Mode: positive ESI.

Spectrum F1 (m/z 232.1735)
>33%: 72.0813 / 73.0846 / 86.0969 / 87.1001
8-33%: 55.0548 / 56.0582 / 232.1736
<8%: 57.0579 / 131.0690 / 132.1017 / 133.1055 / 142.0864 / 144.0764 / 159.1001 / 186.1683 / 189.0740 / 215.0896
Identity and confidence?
Tentatively H-Ile-Val-OH, CCC(C)C(N)C(=O)NC(C(=O)O)C(C)C or a related isomer (C11H22N2O3, [M+H]+). What was isolated is the M+1 isotope of that ion. RT 131 s. CE 57.

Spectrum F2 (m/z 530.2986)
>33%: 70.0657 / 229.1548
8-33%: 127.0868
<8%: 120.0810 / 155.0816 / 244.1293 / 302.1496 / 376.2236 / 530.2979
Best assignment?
Tentatively CCC(C)C(NC(=O)C1CCCN1C(=O)CNC(=O)C1CCCN1C(=O)C(N)Cc1ccccc1)C(=O)O or a related isomer (C27H39N5O6, [M+H]+). Class: Polypeptides. RT 132 s. CE 57.
Peak formulas, by exact mass: 70.0657: C4H8N+ | 120.0810: C8H10N+ | 127.0868: C6H11N2O+ | 155.0816: C7H11N2O2+ | 229.1548: C11H21N2O3+ | 244.1293: C10H18N3O4+ | 530.2979: precursor
Ranked candidates for C27H39N5O6 [M+H]+: CCC(C)C(NC(=O)C1CCCN1C(=O)CNC(=O)C1CCCN1C(=O)C(N)Cc1ccccc1)C(=O)O, p=40% | CC(C)CC(NC(=O)C1CCCN1C(=O)CNC(=O)C1CCCN1C(=O)C(N)Cc1ccccc1)C(=O)O (in silico), p=4% | not listed, p=56%

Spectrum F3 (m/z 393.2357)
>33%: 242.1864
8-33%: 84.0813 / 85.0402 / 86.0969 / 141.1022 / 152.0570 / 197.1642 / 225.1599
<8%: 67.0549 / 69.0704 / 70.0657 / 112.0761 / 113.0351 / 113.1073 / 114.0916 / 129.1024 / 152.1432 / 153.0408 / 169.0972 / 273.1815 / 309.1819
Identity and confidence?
Small ions: 113.1073 C6H13N2+, 86.0969 C5H12N+, 85.0402 C3H5N2O+, 84.0813 C5H10N+. Possible markers: 84.0813 (lysine or pipecolate immonium). RT 132 s. CE 57.

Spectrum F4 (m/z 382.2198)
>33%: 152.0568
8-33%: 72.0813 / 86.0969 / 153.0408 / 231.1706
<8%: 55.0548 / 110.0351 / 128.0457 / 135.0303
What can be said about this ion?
Small ions: 110.0351 C4H4N3O+, 86.0969 C5H12N+, 72.0813 C4H10N+. RT 132 s. CE 57.

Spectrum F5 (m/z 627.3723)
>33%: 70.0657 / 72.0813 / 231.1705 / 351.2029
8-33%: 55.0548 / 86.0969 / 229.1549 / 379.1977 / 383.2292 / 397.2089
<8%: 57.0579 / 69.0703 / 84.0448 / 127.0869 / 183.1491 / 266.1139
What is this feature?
Best ion formula, uncertain: C29H51N6O9+. This spectrum alone may not be enough to confirm it. RT 132 s. CE 57.
Peak formulas, by exact mass: 55.0548: C4H7+ | 70.0657: C4H8N+ | 72.0813: C4H10N+ | 86.0969: C5H12N+ | 183.1491: C10H19N2O+ | 229.1549: C11H21N2O3+ | 231.1705: C11H23N2O3+ | 266.1139: C12H16N3O4+ | 397.2089: C18H29N4O6+
Ranked candidates for C29H50N6O9 [M+H]+: CCC(C)C(NC(=O)C1CCCN1C(=O)C(N)C(C)C)C(=O)NC(C(=O)N1CCCC1C(=O)NC(C(=O)O)C(C)O)C(C)O, p=16% | not listed, p=84%

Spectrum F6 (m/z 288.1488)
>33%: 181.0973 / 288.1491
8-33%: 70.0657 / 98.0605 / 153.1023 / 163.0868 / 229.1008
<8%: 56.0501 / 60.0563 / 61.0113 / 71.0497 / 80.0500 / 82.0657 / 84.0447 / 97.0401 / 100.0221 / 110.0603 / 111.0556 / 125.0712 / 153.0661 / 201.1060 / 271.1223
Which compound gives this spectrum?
C11H22N5O2S+; most likely C11H21N5O2S as [M+H]+. No structure assigned. RT 132 s. CE 57.
Peak formulas, by exact mass: 56.0501: C3H6N+ | 61.0113: C2H5S+ | 70.0657: C4H8N+ | 71.0497: C4H7O+ | 80.0500: C5H6N+ | 82.0657: C5H8N+ | 84.0447: C4H6NO+ | 97.0401: C4H5N2O+ | 98.0605: C5H8NO+ | 100.0221: C4H6NS+ | 110.0603: C6H8NO+ | 111.0556: C5H7N2O+ | 125.0712: C6H9N2O+ | 153.0661: C7H9N2O2+ | 153.1023: C8H13N2O+ | 163.0868: C9H11N2O+ | 181.0973: C9H13N2O2+ | 201.1060: C9H17N2OS+ loss of C2H5N3O | 229.1008: C10H17N2O2S+ loss of CH5N3 | 271.1223: C11H19N4O2S+ loss of NH3 | 288.1491: precursor
Ranked candidates for C11H21N5O2S [M+H]+: CSCCC1NC(=O)C(CCCNC(=N)N)NC1=O (in silico), p=18% | not listed, p=82%

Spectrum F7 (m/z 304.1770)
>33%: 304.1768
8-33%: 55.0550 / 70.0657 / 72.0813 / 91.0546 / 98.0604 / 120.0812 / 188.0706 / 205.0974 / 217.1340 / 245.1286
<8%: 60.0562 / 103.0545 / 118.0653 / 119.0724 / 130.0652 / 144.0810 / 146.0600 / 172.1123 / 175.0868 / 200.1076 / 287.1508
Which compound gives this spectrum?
[M+H]+ of C15H21N5O2; probably N=C(N)NCCCC1NC(=O)C(Cc2ccccc2)NC1=O or a near isomer. RT 133 s. CE 57.
Peak formulas, by exact mass: 55.0550: C4H7+ | 70.0657: C4H8N+ | 72.0813: C4H10N+ | 91.0546: C7H7+ | 98.0604: C5H8NO+ | 103.0545: C8H7+ | 118.0653: C8H8N+ | 120.0812: C8H10N+ | 130.0652: C9H8N+ | 144.0810: C10H10N+ | 146.0600: C9H8NO+ | 172.1123: C12H14N+ | 175.0868: C10H11N2O+ | 188.0706: C11H10NO2+ | 200.1076: C13H14NO+ | 205.0974: C11H13N2O2+ loss of C4H9N3 | 217.1340: C13H17N2O+ loss of C2H5N3O | 245.1286: C14H17N2O2+ loss of CH5N3 | 287.1508: C15H19N4O2+ loss of NH3 | 304.1768: precursor
Ranked candidates for C15H21N5O2 [M+H]+: N=C(N)NCCCC1NC(=O)C(Cc2ccccc2)NC1=O, p=71% | not listed, p=29%

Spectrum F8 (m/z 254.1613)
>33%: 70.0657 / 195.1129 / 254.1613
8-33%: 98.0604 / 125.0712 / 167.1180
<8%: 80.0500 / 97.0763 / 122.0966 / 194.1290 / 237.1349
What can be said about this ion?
Tentatively Verpacamide A, NC(N)=NCCCC1NC(=O)C2CCCN2C1=O or a related isomer (C11H19N5O2, [M+H]+). RT 134 s. CE 57.
Peak formulas, by exact mass: 70.0657: C4H8N+ | 98.0604: C5H8NO+ | 122.0966: C8H12N+ | 125.0712: C6H9N2O+ | 167.1180: C9H15N2O+ loss of C2H5N3O | 194.1290: C10H16N3O+ loss of CH4N2O | 195.1129: C10H15N2O2+ loss of CH5N3 | 254.1613: precursor
Ranked candidates for C11H19N5O2 [M+H]+: Verpacamide A, NC(N)=NCCCC1NC(=O)C2CCCN2C1=O, p=66% | not listed, p=34%

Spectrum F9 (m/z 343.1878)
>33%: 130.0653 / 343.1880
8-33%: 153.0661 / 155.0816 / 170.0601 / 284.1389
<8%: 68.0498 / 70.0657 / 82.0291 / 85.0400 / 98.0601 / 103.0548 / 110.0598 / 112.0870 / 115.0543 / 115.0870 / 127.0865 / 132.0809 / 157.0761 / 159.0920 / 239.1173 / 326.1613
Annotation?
Tentatively NC(N)=NCCCC1NC(=O)C(Cc2c[nH]c3ccccc23)NC1=O or a related isomer (C17H22N6O2, [M+H]+). Class: Indoles and derivatives. RT 134 s. CE 57.
Peak formulas, by exact mass: 70.0657: C4H8N+ | 98.0601: C5H8NO+ | 103.0548: C8H7+ | 115.0543: C9H7+ | 127.0865: C6H11N2O+ | 130.0653: C9H8N+ | 132.0809: C9H10N+ | 153.0661: C7H9N2O2+ | 155.0816: C7H11N2O2+ | 157.0761: C10H9N2+ | 170.0601: C11H8NO+ | 284.1389: C14H16N6O+• | 326.1613: C17H20N5O2+ loss of NH3 | 343.1880: precursor
Ranked candidates for C17H22N6O2 [M+H]+: NC(N)=NCCCC1NC(=O)C(Cc2c[nH]c3ccccc23)NC1=O, p=63% | not listed, p=37%

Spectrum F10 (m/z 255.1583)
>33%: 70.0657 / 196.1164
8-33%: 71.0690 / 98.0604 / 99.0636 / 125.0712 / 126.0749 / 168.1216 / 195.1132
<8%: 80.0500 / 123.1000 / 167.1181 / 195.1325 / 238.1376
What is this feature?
Small ions: 70.0657 C4H8N+. Possible markers: 70.0657 (proline immonium). The spectrum may be mixed. RT 135 s. CE 57.

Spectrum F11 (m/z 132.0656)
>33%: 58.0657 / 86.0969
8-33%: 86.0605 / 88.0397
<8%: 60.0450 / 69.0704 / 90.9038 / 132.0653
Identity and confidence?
Best ion formula, uncertain: C5H10NO3+. Possibly formed in the source. Much of the strong signal is not assigned to this ion. The spectrum may be mixed. RT 135 s. CE 57.

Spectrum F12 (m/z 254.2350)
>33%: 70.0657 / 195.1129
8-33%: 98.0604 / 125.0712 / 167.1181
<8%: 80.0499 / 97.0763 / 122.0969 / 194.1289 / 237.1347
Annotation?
No confident match or formula. The spectrum may be mixed. RT 136 s. CE 57.

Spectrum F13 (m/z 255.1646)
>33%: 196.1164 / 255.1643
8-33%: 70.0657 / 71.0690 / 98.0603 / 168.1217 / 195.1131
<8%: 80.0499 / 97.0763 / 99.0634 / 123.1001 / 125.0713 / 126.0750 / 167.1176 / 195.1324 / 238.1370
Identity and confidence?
Ion formula C11H20N5O2+; adduct and structure open. What was isolated is the M+1 isotope of that ion. RT 136 s. CE 57.

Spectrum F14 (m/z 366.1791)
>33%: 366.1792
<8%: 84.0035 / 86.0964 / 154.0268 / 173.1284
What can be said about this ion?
Tentatively Leu-Val-Pro, CC(C)CC(N)C(=O)NC(C(=O)N1CCCC1C(=O)O)C(C)C or a related isomer (C16H29N3O4, [M+K]+). Another ion of the same compound would help confirm this. RT 137 s. CE 57.
Peak formulas, by exact mass: 86.0964: C5H12N+ | 154.0268: C5H9KNO2+ | 173.1284: C8H17N2O2+ | 366.1792: precursor

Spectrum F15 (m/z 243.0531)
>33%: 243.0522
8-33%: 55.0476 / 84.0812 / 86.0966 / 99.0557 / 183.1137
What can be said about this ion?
Ion formula C11H12KN2O2+; adduct and structure open. Another ion of the same compound would help confirm this. RT 137 s. CE 57.

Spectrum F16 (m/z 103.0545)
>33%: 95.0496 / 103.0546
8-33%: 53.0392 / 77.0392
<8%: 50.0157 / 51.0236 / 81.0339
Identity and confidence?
Ion formula C8H7+; adduct and structure open. RT 137 s. CE 57.

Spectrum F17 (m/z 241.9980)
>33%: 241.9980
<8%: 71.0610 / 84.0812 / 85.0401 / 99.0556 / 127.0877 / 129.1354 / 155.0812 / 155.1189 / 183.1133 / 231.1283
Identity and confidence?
Not annotated. RT 137 s. CE 57.

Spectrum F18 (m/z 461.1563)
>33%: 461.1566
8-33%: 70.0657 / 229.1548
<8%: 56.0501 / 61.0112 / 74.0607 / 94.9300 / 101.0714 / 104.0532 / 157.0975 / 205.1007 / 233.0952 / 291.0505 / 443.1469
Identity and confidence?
Small ions: 157.0975 C7H13N2O2+, 101.0714 C4H9N2O+, 70.0657 C4H8N+, 56.0501 C3H6N+. Possible markers: 70.0657 (proline immonium). Candidate ion formulas, none certain: C23H29N2O4S2+ (score 0.38, explains 89%); C15H25N8O7S+ (score 0.12, explains 97%). RT 137 s. CE 57.

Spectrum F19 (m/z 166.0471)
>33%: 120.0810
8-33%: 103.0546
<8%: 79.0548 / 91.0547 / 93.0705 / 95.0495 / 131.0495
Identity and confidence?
Unknown. The spectrum may be mixed. RT 138 s. CE 57.

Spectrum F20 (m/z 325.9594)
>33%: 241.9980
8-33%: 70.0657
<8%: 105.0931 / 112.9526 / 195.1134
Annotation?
Candidate ion formulas, none certain: C6H11KNO8P2+ (score 0.59, explains 70%). If right, neutral C6H11NO8P2, [M+K]+. Assuming C6H11KNO8P2+: main product ions: 241.9980 C5H10NO6P2+, 70.0657 C4H8N+. RT 139 s. CE 57.

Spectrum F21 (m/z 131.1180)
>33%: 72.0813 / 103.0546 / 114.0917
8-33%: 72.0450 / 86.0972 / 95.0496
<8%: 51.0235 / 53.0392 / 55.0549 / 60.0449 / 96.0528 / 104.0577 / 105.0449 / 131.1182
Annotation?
Losses from the precursor: NH3 to 114.0917, CH3NO to 86.0972, C3H9N to 72.0450. Small ions: 114.0917 C6H12NO+, 86.0972 C5H12N+, 72.0813 C4H10N+, 72.0450 C3H6NO+. RT 139 s. CE 57.

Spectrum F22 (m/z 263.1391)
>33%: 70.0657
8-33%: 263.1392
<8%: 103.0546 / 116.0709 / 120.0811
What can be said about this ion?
Tentatively Prolylyphenylalanine, O=C(O)C(Cc1ccccc1)NC(=O)C1CCCN1 or a related isomer (C14H18N2O3, [M+H]+). RT 140 s. CE 57.
Peak formulas, by exact mass: 70.0657: C4H8N+ | 116.0709: C5H10NO2+ | 120.0811: C8H10N+ | 263.1392: precursor
Ranked candidates for C14H18N2O3 [M+H]+: Prolylyphenylalanine, O=C(O)C(Cc1ccccc1)NC(=O)C1CCCN1, p=58% | not listed, p=42%

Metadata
Mass spectrometer: Thermo Q Exactive HF hybrid Orbitrap
Treatment: Amisulpride
Dose: 20 µM
Run type: medium control
Medium: Brain Heart Infusion
Material: bacterial growth medium
Run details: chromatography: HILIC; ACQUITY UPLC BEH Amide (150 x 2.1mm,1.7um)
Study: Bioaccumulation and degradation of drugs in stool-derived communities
